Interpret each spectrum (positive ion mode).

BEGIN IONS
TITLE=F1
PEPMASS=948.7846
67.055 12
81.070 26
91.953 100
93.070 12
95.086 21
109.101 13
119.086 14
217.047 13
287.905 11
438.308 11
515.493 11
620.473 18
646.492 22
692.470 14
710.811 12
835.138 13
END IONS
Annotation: Best ion formula, uncertain: C61H104NO6+. The selected precursor is its M+2 isotope peak. The spectrum may be mixed. Eluted at 19.3 min. CE 27.5.

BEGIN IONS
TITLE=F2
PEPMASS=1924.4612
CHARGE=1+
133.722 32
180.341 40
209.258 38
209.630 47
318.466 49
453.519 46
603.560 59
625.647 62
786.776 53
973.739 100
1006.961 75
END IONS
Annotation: Best ion formula, uncertain: C126H196NaO12+. This ion alone may not settle the call. Much of the strong signal is not assigned to this ion. Eluted at 19.3 min. CE 27.5.

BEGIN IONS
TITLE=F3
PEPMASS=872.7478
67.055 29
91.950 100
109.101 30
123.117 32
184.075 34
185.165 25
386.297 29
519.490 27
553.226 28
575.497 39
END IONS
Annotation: Best ion formula, uncertain: C51H103NO7P+. Eluted at 19.3 min. CE 27.5.

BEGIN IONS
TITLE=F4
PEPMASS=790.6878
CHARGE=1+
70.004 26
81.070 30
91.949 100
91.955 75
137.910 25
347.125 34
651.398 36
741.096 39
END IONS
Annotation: Best ion formula, uncertain: C49H92NO6+. A better scan would help confirm this. Much of the strong signal is not assigned to this ion. Eluted at 19.3 min. CE 27.5.

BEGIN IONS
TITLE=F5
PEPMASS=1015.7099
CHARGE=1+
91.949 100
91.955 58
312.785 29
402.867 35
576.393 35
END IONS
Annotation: Best ion formula, uncertain: C65H100KO6+. This ion alone may not settle the call. Much of the strong signal is not assigned to this ion. Eluted at 19.3 min. CE 27.5.

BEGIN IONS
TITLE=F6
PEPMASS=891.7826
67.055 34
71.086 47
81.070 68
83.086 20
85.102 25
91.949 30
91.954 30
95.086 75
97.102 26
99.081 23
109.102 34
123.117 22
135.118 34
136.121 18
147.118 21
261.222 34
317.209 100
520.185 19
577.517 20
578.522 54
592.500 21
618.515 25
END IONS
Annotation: Ion formula C55H104NO7+; adduct and structure open. Likely class: Glycerolipids. The selected precursor is its M+1 isotope peak. (p = 0.94). Eluted at 19.3 min. CE 27.5.

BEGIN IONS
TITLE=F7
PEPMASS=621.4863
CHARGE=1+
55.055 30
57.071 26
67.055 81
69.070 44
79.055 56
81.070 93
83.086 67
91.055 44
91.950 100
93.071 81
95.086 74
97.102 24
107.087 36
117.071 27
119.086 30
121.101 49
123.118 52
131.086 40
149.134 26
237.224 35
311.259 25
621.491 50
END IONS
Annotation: Best ion formula, uncertain: C41H65O4+. (p = 0.58). Eluted at 19.3 min. CE 27.5.
Assigned peaks: 55.055 = C4H7+; 57.071 = C4H9+; 67.055 = C5H7+; 69.070 = C5H9+; 79.055 = C6H7+; 81.070 = C6H9+; 83.086 = C6H11+; 91.055 = C7H7+; 93.071 = C7H9+; 95.086 = C7H11+; 97.102 = C7H13+; 107.087 = C8H11+; 117.071 = C9H9+; 119.086 = C9H11+; 121.101 = C9H13+; 123.118 = C9H15+; 131.086 = C10H11+; 149.134 = C11H17+; 311.259 = C19H35O3+; 621.491 = precursor

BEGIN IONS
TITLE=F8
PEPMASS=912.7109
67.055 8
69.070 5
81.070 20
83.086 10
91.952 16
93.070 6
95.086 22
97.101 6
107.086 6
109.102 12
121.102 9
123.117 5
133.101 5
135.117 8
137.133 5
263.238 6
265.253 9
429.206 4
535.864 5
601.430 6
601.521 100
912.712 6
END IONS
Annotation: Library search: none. Formula: undetermined. Fragments with one fitting formula: 135.117 C10H15+, 121.102 C9H13+, 109.102 C8H13+, 107.086 C8H11+, 97.101 C7H13+, 95.086 C7H11+, 93.070 C7H9+, 83.086 C6H11+, 81.070 C6H9+, 69.070 C5H9+, 67.055 C5H7+. The spectrum may be mixed. Eluted at 19.3 min. CE 27.5.

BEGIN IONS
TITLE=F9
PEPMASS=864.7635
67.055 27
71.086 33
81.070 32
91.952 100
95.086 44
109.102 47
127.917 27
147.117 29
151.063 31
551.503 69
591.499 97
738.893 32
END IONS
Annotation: Best ion formula, uncertain: C53H102NO7+. A better scan would help confirm this. (p = 0.85). Eluted at 19.3 min. CE 27.5.
Assigned peaks: 67.055 = C5H7+; 71.086 = C5H11+; 81.070 = C6H9+; 95.086 = C7H11+; 109.102 = C8H13+; 147.117 = C11H15+; 151.063 = C8H9NO2+•; 551.503 = C35H67O4+; 591.499 = C37H67O5+

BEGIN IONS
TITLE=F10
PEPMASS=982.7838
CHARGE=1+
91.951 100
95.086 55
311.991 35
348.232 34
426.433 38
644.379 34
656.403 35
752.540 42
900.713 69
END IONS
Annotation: Best ion formula, uncertain: C64H104NO6+. A better scan would help confirm this. (p = 0.70). Eluted at 19.3 min. CE 27.5.
Assigned peaks: 95.086 = C7H11+; 348.232 = C24H30NO+; 426.433 = C27H56NO2+; 752.540 = C50H72O5+•; 900.713 = C58H94NO6+ (C6H10 lost)

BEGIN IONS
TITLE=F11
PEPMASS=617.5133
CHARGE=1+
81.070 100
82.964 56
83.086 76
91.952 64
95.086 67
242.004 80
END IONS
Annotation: Best ion formula, uncertain: C39H69O5+. (p = 0.77). Eluted at 19.3 min. CE 27.5.
Assigned peaks: 81.070 = C6H9+; 83.086 = C6H11+; 95.086 = C7H11+

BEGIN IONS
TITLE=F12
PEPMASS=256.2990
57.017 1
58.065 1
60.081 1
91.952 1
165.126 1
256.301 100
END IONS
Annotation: Ion formula C17H38N+; adduct and structure open. Eluted at 19.3 min. CE 27.5.

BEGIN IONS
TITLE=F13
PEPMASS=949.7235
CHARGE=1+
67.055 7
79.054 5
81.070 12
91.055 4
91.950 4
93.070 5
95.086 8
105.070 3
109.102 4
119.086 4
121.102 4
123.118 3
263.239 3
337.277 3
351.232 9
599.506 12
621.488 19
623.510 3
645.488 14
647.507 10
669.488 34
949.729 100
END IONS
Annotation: Best ion formula, uncertain: C61H98NaO6+. Eluted at 19.4 min. CE 27.5.
Assigned peaks: 67.055 = C5H7+; 79.054 = C6H7+; 81.070 = C6H9+; 91.055 = C7H7+; 93.070 = C7H9+; 95.086 = C7H11+; 105.070 = C8H9+; 109.102 = C8H13+; 119.086 = C9H11+; 121.102 = C9H13+; 123.118 = C9H15+; 263.239 = C18H31O+; 337.277 = C21H37O3+; 623.510 = C41H67O4+; 949.729 = precursor

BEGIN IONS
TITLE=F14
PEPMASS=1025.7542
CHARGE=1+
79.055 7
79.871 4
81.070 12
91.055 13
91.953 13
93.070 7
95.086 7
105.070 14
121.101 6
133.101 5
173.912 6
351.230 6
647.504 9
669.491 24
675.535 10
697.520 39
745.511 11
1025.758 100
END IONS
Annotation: Best ion formula, uncertain: C67H102NaO6+. Eluted at 19.4 min. CE 27.5.
Assigned peaks: 79.055 = C6H7+; 81.070 = C6H9+; 91.055 = C7H7+; 93.070 = C7H9+; 95.086 = C7H11+; 105.070 = C8H9+; 121.101 = C9H13+; 133.101 = C10H13+; 1025.758 = precursor

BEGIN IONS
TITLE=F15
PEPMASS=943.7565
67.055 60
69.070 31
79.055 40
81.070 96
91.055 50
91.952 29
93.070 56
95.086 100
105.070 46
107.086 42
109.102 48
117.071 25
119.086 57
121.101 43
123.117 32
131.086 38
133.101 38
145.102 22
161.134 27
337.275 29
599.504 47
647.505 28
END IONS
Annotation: Best ion formula, uncertain: C61H100NO6+. Eluted at 19.4 min. CE 27.5.

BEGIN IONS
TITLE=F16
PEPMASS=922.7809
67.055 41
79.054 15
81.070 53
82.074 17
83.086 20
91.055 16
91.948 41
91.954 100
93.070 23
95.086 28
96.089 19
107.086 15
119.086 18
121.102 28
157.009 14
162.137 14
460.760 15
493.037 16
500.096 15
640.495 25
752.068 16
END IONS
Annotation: Best ion formula, uncertain: C59H104NO6+. A better scan would help confirm this. (p = 0.73). Eluted at 19.4 min. CE 27.5.
Assigned peaks: 67.055 = C5H7+; 79.054 = C6H7+; 81.070 = C6H9+; 83.086 = C6H11+; 91.055 = C7H7+; 93.070 = C7H9+; 95.086 = C7H11+; 107.086 = C8H11+; 119.086 = C9H11+; 121.102 = C9H13+; 640.495 = C40H66NO5+

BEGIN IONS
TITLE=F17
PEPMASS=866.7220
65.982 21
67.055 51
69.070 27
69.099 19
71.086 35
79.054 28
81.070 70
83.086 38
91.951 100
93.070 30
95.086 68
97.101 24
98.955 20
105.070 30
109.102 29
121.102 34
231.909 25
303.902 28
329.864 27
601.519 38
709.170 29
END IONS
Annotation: Best ion formula, uncertain: C55H96NO6+. (p = 0.75). Eluted at 19.4 min. CE 27.5.
Assigned peaks: 67.055 = C5H7+; 69.070 = C5H9+; 71.086 = C5H11+; 79.054 = C6H7+; 81.070 = C6H9+; 83.086 = C6H11+; 93.070 = C7H9+; 95.086 = C7H11+; 97.101 = C7H13+; 105.070 = C8H9+; 109.102 = C8H13+; 121.102 = C9H13+; 601.519 = C39H69O4+

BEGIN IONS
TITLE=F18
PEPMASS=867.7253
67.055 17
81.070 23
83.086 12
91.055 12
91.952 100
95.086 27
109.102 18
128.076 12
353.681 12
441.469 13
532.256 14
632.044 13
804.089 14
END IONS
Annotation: Best ion formula, uncertain: C55H96NO6+. The selected precursor is its M+1 isotope peak. Eluted at 19.4 min. CE 27.5.

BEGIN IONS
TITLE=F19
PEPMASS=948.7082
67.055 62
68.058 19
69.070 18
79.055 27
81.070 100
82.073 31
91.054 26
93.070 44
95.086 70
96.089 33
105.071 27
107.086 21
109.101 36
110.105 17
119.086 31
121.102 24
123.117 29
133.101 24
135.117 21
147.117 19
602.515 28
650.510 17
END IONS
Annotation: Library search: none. Formula: undetermined. Fragments with one fitting formula: 147.117 C11H15+, 135.117 C10H15+, 133.101 C10H13+, 123.117 C9H15+, 121.102 C9H13+, 119.086 C9H11+, 109.101 C8H13+, 107.086 C8H11+, 105.071 C8H9+, 95.086 C7H11+, 93.070 C7H9+, 91.054 C7H7+, 81.070 C6H9+, 79.055 C6H7+, 69.070 C5H9+, 67.055 C5H7+. Possible markers: 91.054 (benzyl or tropylium). The spectrum may be mixed. Eluted at 19.4 min. CE 27.5.

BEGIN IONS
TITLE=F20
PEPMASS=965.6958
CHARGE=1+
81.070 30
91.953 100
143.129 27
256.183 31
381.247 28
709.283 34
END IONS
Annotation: Ion formula C61H98KO6+; adduct and structure open. This ion alone may not settle the call. Much of the strong signal is not assigned to this ion. Eluted at 19.4 min. CE 27.5.

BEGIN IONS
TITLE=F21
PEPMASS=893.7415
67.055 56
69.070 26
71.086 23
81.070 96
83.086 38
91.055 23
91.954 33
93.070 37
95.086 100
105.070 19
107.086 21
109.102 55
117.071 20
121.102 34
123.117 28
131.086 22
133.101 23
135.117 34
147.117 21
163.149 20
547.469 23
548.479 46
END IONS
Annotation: Best ion formula, uncertain: C57H98NO6+. Eluted at 19.4 min. CE 27.5.

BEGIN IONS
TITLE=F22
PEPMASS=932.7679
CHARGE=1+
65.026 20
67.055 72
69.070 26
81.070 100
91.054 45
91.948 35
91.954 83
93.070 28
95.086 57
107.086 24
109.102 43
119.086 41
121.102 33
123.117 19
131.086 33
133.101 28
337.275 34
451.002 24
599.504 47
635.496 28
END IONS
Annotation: Best ion formula, uncertain: C60H102NO6+. A better scan would help confirm this. (p = 0.75). Eluted at 19.4 min. CE 27.5.
Assigned peaks: 67.055 = C5H7+; 69.070 = C5H9+; 81.070 = C6H9+; 91.054 = C7H7+; 93.070 = C7H9+; 95.086 = C7H11+; 107.086 = C8H11+; 109.102 = C8H13+; 119.086 = C9H11+; 121.102 = C9H13+; 123.117 = C9H15+; 131.086 = C10H11+; 133.101 = C10H13+; 337.275 = C21H37O3+; 599.504 = C39H67O4+; 635.496 = C41H65NO4+•

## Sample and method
Sample origin: Mus musculus
Acquired on: Thermo Q Exactive Orbitrap
Sample: material: blood plasma; medium: control diet; treatment: vehicle; chromatography: Reversed phase; Thermo Acclaim C30 (150 x 2.1mm,3um); sample source: Plasma
Dataset: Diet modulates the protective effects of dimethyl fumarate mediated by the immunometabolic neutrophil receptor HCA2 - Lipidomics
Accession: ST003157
